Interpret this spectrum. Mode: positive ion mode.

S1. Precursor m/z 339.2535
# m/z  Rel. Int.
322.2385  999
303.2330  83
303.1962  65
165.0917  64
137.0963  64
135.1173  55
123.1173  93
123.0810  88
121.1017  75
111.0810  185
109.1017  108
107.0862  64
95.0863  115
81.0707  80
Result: Ion C20H35O4+, likely [M+H]+ of C20H34O4; structure open. Much of the strong signal is not assigned to this ion. RT 13.9 min.

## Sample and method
Sample origin: Mus musculus
Mass spectrometer: Q-Exactive
Study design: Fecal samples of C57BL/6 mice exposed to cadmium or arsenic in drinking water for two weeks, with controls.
Sample metadata: strain: C57BL/6; medium: drinking water; method: nanoLC Q-Exactive positive DDA; time: 2 weeks exposure; material: feces
Study: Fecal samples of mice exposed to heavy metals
